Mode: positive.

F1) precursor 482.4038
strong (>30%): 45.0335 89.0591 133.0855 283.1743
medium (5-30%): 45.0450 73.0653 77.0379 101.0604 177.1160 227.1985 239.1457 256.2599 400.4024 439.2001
Likely formula C25H52O7 ([M+NH4]+, ion C25H56NO7+).
Structure candidates for C25H52O7 [M+NH4]+, most likely first: CCCCCCCCCCCCCOCCOCCOCCOCCOCCOCCO (0.12); CCCCCCCCCCCC(C)OCCOCCOCCOCCOCCOCCO (in silico) (0.07); something else (0.81)
Peaks: 283.1743 = C12H27O7+; 227.1985 = C14H27O2+; 101.0604 = C5H9O2+; 77.0379 = C6H5+; 73.0653 = C4H9O+; 45.0335 = C2H5O+

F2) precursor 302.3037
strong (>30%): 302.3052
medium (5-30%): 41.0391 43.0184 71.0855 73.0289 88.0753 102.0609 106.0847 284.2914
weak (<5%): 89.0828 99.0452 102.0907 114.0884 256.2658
Composition C18H40NO2+; not identified further.
Peaks: 302.3052 = C18H40NO2+ precursor; 256.2658 = C16H34NO+ (C2H6O lost); 73.0289 = C3H5O2+; 71.0855 = C5H11+; 43.0184 = C2H3O+; 41.0391 = C3H5+

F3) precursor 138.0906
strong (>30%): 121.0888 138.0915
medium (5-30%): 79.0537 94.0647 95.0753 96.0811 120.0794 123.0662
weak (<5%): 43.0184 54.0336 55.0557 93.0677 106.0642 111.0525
Likely formula C8H11NO ([M+H]+, ion C8H12NO+).
Structure candidates, most likely first: 2,4,6-Trimethylpyridine 1-oxide, Cc1cc(C)[n+]([O-])c(C)c1 as [M+H]+ (0.25); 1-hydroxy-2,4,5-trimethylpyridin-1-ium, Cc1cc(C)[n+](O)cc1C as [M]+ (0.13); 1-hydroxy-2,3,6-trimethylpyridin-1-ium, Cc1ccc(C)[n+](O)c1C as [M]+ (0.09); 1-hydroxy-2,3,4-trimethylpyridin-1-ium, Cc1cc[n+](O)c(C)c1C as [M]+ (0.07); 2,3,5-trimethyl-1-oxidopyridin-1-ium, Cc1cc(C)c(C)[n+]([O-])c1 as [M+H]+ (0.04); something else (0.42)
Peaks: 138.0915 = C8H12NO+ precursor; 120.0794 = C8H10N+ (H2O lost); 106.0642 = C7H8N+ (CH4O lost); 96.0811 = C6H10N+ (C2H2O lost); 94.0647 = C6H8N+ (C2H4O lost); 79.0537 = C6H7+ (C2H5NO lost); 55.0557 = C4H7+ (C4H5NO lost); 54.0336 = C3H4N+ (C5H8O lost); 43.0184 = C2H3O+ (C6H9N lost)

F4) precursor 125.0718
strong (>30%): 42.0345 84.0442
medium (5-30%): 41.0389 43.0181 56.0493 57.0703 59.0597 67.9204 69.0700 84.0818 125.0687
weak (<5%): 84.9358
Ion formula probably C6H9N2O+. A better scan would help confirm this.
Peaks: 84.0442 = C4H6NO+ (C2H3N lost); 69.0700 = C5H9+ (CN2O lost); 59.0597 = C2H7N2+ (C4H2O lost); 57.0703 = C4H9+ (C2N2O lost); 56.0493 = C3H6N+ (C3H3NO lost); 43.0181 = C2H3O+ (C4H6N2 lost); 42.0345 = C2H4N+ (C4H5NO lost); 41.0389 = C3H5+ (C3H4N2O lost)

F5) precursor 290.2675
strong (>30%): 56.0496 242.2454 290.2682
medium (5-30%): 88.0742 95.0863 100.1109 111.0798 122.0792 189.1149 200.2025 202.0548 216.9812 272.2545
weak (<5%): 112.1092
Ion formula probably C16H36NO3+.
Structure candidates, most likely first: 16-hydroxypalmitic acid, O=C(O)CCCCCCCCCCCCCCCO as [M+NH4]+ (0.13); N,N-bis(2-hydroxyethyl)dodecan-1-amine oxide, CCCCCCCCCCCC[N+]([O-])(CCO)CCO as [M+H]+ (0.04); something else (0.83)
Peaks: 290.2682 = C16H36NO3+ precursor; 242.2454 = C15H32NO+ (CH4O2 lost); 200.2025 = C12H26NO+ (C4H10O2 lost); 111.0798 = C7H11O+; 100.1109 = C6H14N+; 95.0863 = C7H11+; 88.0742 = C4H10NO+; 56.0496 = C3H6N+

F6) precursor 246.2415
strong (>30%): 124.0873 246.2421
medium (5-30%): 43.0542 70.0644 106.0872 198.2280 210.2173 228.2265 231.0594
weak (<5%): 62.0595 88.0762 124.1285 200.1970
Composition C14H32NO2+; not identified further.

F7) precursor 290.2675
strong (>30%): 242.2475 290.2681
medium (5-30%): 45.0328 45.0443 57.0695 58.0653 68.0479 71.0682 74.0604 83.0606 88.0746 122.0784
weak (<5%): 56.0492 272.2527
Ion formula probably C16H36NO3+.
Peaks: 290.2681 = C16H36NO3+ precursor; 242.2475 = C15H32NO+ (CH4O2 lost); 88.0746 = C4H10NO+; 74.0604 = C3H8NO+; 68.0479 = C4H6N+; 58.0653 = C3H8N+; 57.0695 = C4H9+; 56.0492 = C3H6N+; 45.0328 = C2H5O+

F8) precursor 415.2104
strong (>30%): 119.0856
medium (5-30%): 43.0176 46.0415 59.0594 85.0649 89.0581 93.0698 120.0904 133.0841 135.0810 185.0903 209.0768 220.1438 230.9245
Ion formula probably C24H31O6+.
Peaks: 135.0810 = C9H11O+; 119.0856 = C9H11+; 93.0698 = C7H9+; 85.0649 = C5H9O+; 43.0176 = C2H3O+

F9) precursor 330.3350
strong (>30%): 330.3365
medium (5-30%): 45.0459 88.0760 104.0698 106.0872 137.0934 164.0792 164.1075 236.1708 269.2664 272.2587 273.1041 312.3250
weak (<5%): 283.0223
Ion formula probably C20H44NO2+.

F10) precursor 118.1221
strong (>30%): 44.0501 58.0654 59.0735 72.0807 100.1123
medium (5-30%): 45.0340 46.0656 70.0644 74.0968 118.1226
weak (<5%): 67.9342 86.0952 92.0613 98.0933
[M+H]+ of C6H15NO, probably N,N-Diethylethanolamine, CCN(CC)CCO. Likely class: Organonitrogen compounds.
Structure candidates for C6H15NO [M+H]+, most likely first: N,N-Diethylethanolamine, CCN(CC)CCO (0.80); something else (0.20)
Peaks: 118.1226 = C6H16NO+ precursor; 100.1123 = C6H14N+ (H2O lost); 74.0968 = C4H12N+ (C2H4O lost); 72.0807 = C4H10N+ (C2H6O lost); 70.0644 = C4H8N+ (C2H8O lost); 58.0654 = C3H8N+ (C3H8O lost); 46.0656 = C2H8N+ (C4H8O lost); 45.0340 = C2H5O+ (C4H11N lost); 44.0501 = C2H6N+ (C4H10O lost)

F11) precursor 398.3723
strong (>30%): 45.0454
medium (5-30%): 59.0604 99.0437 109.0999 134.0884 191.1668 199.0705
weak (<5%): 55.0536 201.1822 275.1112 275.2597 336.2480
Candidate ion formulas, none certain: C23H48N3O2+ (score 0.55, explains 71%). If right, neutral C23H47N3O2, [M+H]+. Assuming C23H48N3O2+: assigned ions: 109.0999 C8H13+, 99.0437 C5H7O2+, 59.0604 C2H7N2+.

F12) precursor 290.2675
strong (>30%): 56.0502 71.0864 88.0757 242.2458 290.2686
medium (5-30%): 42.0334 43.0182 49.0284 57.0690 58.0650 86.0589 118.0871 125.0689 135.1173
Ion formula probably C16H36NO3+.
Peaks: 290.2686 = C16H36NO3+ precursor; 242.2458 = C15H32NO+ (CH4O2 lost); 135.1173 = C10H15+; 118.0871 = C5H12NO2+; 88.0757 = C4H10NO+; 86.0589 = C4H8NO+; 71.0864 = C5H11+; 58.0650 = C3H8N+; 57.0690 = C4H9+; 56.0502 = C3H6N+; 49.0284 = CH5O2+; 43.0182 = C2H3O+; 42.0334 = C2H4N+

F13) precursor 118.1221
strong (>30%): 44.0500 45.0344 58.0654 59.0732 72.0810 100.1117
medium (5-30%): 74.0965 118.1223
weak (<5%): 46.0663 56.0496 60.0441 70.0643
[M+H]+ of C6H15NO, probably N,N-Diethylethanolamine, CCN(CC)CCO.
Structure candidates for C6H15NO [M+H]+, most likely first: N,N-Diethylethanolamine, CCN(CC)CCO (0.80); something else (0.20)
Peaks: 118.1223 = C6H16NO+ precursor; 100.1117 = C6H14N+ (H2O lost); 74.0965 = C4H12N+ (C2H4O lost); 72.0810 = C4H10N+ (C2H6O lost); 58.0654 = C3H8N+ (C3H8O lost); 56.0496 = C3H6N+ (C3H10O lost); 45.0344 = C2H5O+ (C4H11N lost); 44.0500 = C2H6N+ (C4H10O lost)

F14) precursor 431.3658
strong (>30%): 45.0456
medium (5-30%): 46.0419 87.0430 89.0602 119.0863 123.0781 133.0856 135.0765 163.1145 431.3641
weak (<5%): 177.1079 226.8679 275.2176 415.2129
By mass alone: 89.0602 C4H9O2+, 87.0430 C4H7O2+.

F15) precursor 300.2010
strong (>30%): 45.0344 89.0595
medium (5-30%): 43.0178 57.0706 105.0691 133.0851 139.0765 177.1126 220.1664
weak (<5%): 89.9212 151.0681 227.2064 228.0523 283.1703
[M+NH4]+ of C12H26O7, probably Hexaethylene glycol, OCCOCCOCCOCCOCCOCCO.
Structure candidates for C12H26O7 [M+NH4]+, most likely first: Hexaethylene glycol, OCCOCCOCCOCCOCCOCCO (0.88); something else (0.12)
Peaks: 139.0765 = C8H11O2+; 133.0851 = C6H13O3+ (piece *CCOCCOCCO); 105.0691 = C8H9+; 89.0595 = C4H9O2+ (piece *CCOCCO); 57.0706 = C4H9+; 45.0344 = C2H5O+; 43.0178 = C2H3O+

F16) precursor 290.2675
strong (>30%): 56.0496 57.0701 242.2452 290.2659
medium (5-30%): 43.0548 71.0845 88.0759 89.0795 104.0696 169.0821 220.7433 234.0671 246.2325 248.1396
Tentatively N,N-bis(2-hydroxyethyl)dodecan-1-amine oxide, CCCCCCCCCCCC[N+]([O-])(CCO)CCO or a related isomer (C16H35NO3, [M+H]+).
Structure candidates for C16H35NO3 [M+H]+, most likely first: N,N-bis(2-hydroxyethyl)dodecan-1-amine oxide, CCCCCCCCCCCC[N+]([O-])(CCO)CCO (0.55); something else (0.45)
Peaks: 290.2659 = C16H36NO3+ precursor; 242.2452 = C15H32NO+ (CH4O2 lost); 104.0696 = C4H10NO2+; 88.0759 = C4H10NO+; 71.0845 = C5H11+; 57.0701 = C4H9+; 56.0496 = C3H6N+; 43.0548 = C3H7+

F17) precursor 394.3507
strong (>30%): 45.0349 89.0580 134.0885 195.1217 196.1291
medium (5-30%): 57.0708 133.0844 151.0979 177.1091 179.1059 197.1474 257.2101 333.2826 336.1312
By mass alone: 89.0580 C4H9O2+, 57.0708 C4H9+, 45.0349 C2H5O+. Often a marker: 89.0580 (polyethylene glycol unit); isomers are possible.

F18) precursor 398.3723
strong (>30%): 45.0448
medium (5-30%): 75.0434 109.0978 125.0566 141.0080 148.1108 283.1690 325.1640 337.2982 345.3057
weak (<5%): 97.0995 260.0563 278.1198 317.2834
By mass alone: 75.0434 C3H7O2+. Candidate ion formulas, none certain: C23H48N3O2+ (score 0.27, explains 58%).

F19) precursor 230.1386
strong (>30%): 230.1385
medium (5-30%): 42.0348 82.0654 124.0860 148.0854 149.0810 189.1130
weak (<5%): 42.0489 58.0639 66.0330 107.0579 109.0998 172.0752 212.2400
Ion formula probably C12H16N5+.
Peaks: 230.1385 = C12H16N5+ precursor; 189.1130 = C10H13N4+ (C2H3N lost); 149.0810 = C7H9N4+ (C5H7N lost); 148.0854 = C8H10N3+ (C4H6N2 lost); 124.0860 = C6H10N3+; 109.0998 = C8H13+; 82.0654 = C5H8N+; 66.0330 = C4H4N+; 58.0639 = C3H8N+; 42.0348 = C2H4N+

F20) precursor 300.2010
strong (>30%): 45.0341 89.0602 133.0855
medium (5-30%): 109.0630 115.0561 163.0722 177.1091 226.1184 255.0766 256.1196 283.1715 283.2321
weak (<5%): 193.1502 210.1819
[M+NH4]+ of C12H26O7, probably Hexaethylene glycol, OCCOCCOCCOCCOCCOCCO.
Structure candidates for C12H26O7 [M+NH4]+, most likely first: Hexaethylene glycol, OCCOCCOCCOCCOCCOCCO (0.88); something else (0.12)
Peaks: 133.0855 = C6H13O3+ (piece *CCOCCOCCO); 89.0602 = C4H9O2+ (piece *CCOCCO); 45.0341 = C2H5O+

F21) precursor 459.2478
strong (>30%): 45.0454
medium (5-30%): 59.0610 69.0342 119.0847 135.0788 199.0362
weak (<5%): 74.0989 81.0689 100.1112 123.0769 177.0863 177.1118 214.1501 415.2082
By mass alone: 59.0610 C2H7N2+. Candidate ion formulas, none certain: C25H35N2O6+ (score 0.23, explains 90%).

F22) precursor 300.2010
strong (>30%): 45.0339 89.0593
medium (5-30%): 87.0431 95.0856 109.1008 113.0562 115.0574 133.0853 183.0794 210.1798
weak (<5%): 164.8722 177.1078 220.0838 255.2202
[M+NH4]+ of C12H26O7, probably Hexaethylene glycol, OCCOCCOCCOCCOCCOCCO.
Structure candidates for C12H26O7 [M+NH4]+, most likely first: Hexaethylene glycol, OCCOCCOCCOCCOCCOCCO (0.88); something else (0.12)
Peaks: 133.0853 = C6H13O3+ (piece *CCOCCOCCO); 109.1008 = C8H13+; 95.0856 = C7H11+; 89.0593 = C4H9O2+ (piece *CCOCCO); 87.0431 = C4H7O2+; 45.0339 = C2H5O+

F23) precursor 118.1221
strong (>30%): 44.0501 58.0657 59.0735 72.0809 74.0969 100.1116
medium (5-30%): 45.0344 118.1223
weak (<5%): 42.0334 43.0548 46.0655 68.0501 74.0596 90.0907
[M+H]+ of C6H15NO, probably N,N-Diethylethanolamine, CCN(CC)CCO. Likely class: Organonitrogen compounds.
Structure candidates for C6H15NO [M+H]+, most likely first: N,N-Diethylethanolamine, CCN(CC)CCO (0.80); something else (0.20)
Peaks: 118.1223 = C6H16NO+ precursor; 100.1116 = C6H14N+ (H2O lost); 90.0907 = C4H12NO+ (C2H4 lost); 74.0969 = C4H12N+ (C2H4O lost); 74.0596 = C3H8NO+ (C3H8 lost); 72.0809 = C4H10N+ (C2H6O lost); 58.0657 = C3H8N+ (C3H8O lost); 46.0655 = C2H8N+ (C4H8O lost); 45.0344 = C2H5O+ (C4H11N lost); 44.0501 = C2H6N+ (C4H10O lost)

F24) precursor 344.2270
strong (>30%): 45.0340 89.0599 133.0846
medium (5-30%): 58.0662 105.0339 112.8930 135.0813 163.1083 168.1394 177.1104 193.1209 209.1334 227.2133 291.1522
[M+NH4]+ of C14H30O8, probably heptaethylene glycol, OCCOCCOCCOCCOCCOCCOCCO. Likely class: Organooxygen compounds.
Structure candidates for C14H30O8 [M+NH4]+, most likely first: heptaethylene glycol, OCCOCCOCCOCCOCCOCCOCCO (0.85); something else (0.15)
Peaks: 177.1104 = C8H17O4+ (piece *CCOCCOCCOCCO); 168.1394 = C10H18NO+; 135.0813 = C9H11O+; 133.0846 = C6H13O3+ (piece *CCOCCOCCO); 105.0339 = C7H5O+; 89.0599 = C4H9O2+ (piece *CCOCCO); 45.0340 = C2H5O+

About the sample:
Source: Homo sapiens
Instrument: 6545 Q-TOF LC/MS
Data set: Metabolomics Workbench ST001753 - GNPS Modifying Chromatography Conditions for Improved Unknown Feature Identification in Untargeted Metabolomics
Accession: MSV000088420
